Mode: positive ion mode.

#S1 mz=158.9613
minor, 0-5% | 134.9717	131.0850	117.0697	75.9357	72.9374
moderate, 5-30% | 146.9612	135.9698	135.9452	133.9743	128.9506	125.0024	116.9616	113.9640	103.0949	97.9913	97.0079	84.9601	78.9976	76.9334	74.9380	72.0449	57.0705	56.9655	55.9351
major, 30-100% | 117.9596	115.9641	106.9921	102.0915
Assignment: Reads as inorganic or metal-containing ion. Retention time: 37.6 min.

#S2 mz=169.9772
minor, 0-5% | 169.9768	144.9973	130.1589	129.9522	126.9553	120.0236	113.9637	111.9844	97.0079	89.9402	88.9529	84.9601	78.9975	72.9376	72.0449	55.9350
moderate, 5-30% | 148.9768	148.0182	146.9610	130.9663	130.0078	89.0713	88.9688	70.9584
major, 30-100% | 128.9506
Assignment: Reads as inorganic or metal-containing ion. Retention time: 37.5 min.

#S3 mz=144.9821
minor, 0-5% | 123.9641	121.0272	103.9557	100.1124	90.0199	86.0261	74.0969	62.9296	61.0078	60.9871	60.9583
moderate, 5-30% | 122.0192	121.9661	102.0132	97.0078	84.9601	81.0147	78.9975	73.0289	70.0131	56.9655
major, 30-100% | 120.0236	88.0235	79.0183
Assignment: Mass differences fit C2H4O2 to 84.9601. Retention time: 37.5 min.

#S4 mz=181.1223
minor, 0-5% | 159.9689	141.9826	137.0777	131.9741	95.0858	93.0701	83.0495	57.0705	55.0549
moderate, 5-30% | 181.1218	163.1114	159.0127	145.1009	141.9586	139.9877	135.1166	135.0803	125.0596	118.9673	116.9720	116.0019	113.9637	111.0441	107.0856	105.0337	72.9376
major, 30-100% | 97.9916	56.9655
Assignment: Composition C11H17O2+; not identified further. Some main peaks are unassigned, so the spectrum may be mixed. Retention time: 37.4 min.

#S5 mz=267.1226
moderate, 5-30% | 267.1251 [C14H19O5+ (precursor)]	221.9064	220.1767	195.1378 [C12H19O2+ loss of C2O3]	142.9761	129.0543 [C6H9O3+]	124.1121	111.0441 [C6H7O2+]	109.1012 [C8H13+]	106.0655	105.0700 [C8H9+]	95.0858 [C7H11+]	91.0391 [C3H7O3+]	85.0287 [C4H5O2+]	83.0494 [C5H7O+]	81.0705 [C6H9+]	61.0289 [C2H5O2+]	57.0705 [C4H9+]	57.0342 [C3H5O+]
major, 30-100% | 220.9052	202.8948	195.0915	160.9869	121.0648 [C8H9O+]	119.0492 [C8H7O+]	101.9502	93.0702 [C7H9+]	69.0341 [C4H5O+]
Assignment: Ion C14H19O5+, likely [M+H]+ of C14H18O5; structure open. Retention time: 37.5 min.

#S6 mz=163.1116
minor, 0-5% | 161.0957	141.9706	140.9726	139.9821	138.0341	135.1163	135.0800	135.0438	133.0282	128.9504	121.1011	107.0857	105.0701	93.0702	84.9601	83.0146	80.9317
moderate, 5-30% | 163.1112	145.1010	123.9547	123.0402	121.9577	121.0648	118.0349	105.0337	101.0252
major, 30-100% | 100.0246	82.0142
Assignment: Composition C11H15O+; not identified further. Another ion of the same compound would help confirm this. Some main peaks are unassigned, so the spectrum may be mixed. Retention time: 37.3 min.

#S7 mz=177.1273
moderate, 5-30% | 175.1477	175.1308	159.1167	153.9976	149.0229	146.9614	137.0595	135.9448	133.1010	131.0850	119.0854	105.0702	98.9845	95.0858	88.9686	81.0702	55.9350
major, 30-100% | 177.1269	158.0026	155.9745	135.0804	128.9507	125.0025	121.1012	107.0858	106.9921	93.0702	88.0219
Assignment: Composition C12H17O+; not identified further. Some main peaks are unassigned, so the spectrum may be mixed. Retention time: 37.5 min.

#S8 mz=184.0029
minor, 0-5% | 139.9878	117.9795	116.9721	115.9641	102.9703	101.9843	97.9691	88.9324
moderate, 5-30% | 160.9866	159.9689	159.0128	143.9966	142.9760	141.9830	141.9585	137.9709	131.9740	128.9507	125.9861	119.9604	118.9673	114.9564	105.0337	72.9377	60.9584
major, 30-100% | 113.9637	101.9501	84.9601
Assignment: Reads as inorganic or metal-containing ion. Retention time: 37.5 min.

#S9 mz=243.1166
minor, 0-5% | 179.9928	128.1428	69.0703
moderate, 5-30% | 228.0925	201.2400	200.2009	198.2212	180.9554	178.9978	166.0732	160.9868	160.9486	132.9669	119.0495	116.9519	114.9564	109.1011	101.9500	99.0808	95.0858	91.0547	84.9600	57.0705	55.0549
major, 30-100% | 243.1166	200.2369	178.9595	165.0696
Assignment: Best ion formula, uncertain: C19H15+. The call may need more than this one scan. Retention time: 37.4 min.

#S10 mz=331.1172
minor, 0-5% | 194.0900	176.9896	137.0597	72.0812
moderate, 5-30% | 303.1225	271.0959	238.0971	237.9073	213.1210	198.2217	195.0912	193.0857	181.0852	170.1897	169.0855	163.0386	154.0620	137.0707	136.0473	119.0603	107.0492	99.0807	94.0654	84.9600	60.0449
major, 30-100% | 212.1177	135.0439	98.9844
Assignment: Best ion formula, uncertain: C18H19O6+. Retention time: 37.4 min.

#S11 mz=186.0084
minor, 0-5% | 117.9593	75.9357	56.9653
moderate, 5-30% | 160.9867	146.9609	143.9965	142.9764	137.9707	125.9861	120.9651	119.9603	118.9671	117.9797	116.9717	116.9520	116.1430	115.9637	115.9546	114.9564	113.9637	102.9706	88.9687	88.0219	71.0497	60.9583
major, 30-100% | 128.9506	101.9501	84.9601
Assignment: Reads as inorganic or metal-containing ion. Retention time: 37.3 min.

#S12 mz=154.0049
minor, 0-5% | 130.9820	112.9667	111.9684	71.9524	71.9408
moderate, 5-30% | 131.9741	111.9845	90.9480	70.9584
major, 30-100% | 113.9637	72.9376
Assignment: Reads as inorganic or metal-containing ion. Retention time: 37.5 min.

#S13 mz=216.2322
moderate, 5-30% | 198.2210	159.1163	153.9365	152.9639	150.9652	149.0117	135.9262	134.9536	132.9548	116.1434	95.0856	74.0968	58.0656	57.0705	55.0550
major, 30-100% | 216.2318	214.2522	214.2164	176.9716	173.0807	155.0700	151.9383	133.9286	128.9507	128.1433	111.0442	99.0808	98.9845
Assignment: Ion C13H30NO+, likely [M+H]+ of C13H29NO; structure open. Some main peaks are unassigned, so the spectrum may be mixed. Retention time: 37.4 min.

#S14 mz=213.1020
minor, 0-5% | 196.0943	172.9767	149.9404	130.9663	130.9578	129.9790	128.1432	120.0637	105.9348	95.0495	89.9402	88.9688	88.9530	53.0393
moderate, 5-30% | 213.1016 [C13H13N2O+ (precursor)]	195.0914 [C13H11N2+ loss of H2O]	158.0267	149.9607	146.9610	141.0003	131.9297	113.9637	99.0807	95.0686
major, 30-100% | 128.9506	119.0603 [C7H7N2+ loss of C6H6O]	94.0654 [C6H8N+ from *Nc1ccccc1]
Assignment: Likely 1,3-Diphenylurea, O=C(Nc1ccccc1)Nc1ccccc1 (C13H12N2O, [M+H]+). Likely class: Benzene and substituted derivatives. Retention time: 37.5 min.
Structure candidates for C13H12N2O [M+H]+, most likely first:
- 1,3-Diphenylurea, O=C(Nc1ccccc1)Nc1ccccc1, p=0.73
- none of these, p=0.27

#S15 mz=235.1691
minor, 0-5% | 195.0869	189.0431	173.0123	172.9767	171.0326	162.0433	161.0957 [C11H13O+ loss of C4H10O]	149.0120	135.1168 [C10H15+]	133.1010 [C10H13+]	119.0853 [C9H11+]	119.0490 [C8H7O+]	109.1010 [C8H13+]	107.0855 [C8H11+]	105.0701 [C8H9+]	104.0709	69.0703 [C5H9+]	56.9653
moderate, 5-30% | 217.1582 [C15H21O+ loss of H2O]	213.0116	179.1063 [C11H15O2+ loss of C4H8]	121.1011 [C9H13+]	121.0648 [C8H9O+]	95.0856 [C7H11+]	93.0702 [C7H9+]	81.0704 [C6H9+]	57.0706 [C4H9+]
major, 30-100% | 235.1686 [C15H23O2+ (precursor)]
Assignment: Ion C15H23O2+, likely [M+H]+ of C15H22O2; structure open. Retention time: 37.4 min.
Structure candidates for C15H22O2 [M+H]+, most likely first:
- 3,5-Ditert-butyl-4-hydroxybenzaldehyde, CC(C)(C)c1cc(C=O)cc(C(C)(C)C)c1O, p=0.08
- 3,5-Di-tert-butylsalicylaldehyde, CC(C)(C)c1cc(C=O)c(O)c(C(C)(C)C)c1, p=0.05
- none of these, p=0.87

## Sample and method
Species: Nelumbo nucifera
Acquired on: Q Exactive
Study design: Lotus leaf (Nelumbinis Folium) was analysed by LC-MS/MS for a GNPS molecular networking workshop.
Material: leaf
Method: Q Exactive
Project: Workshop molecular network
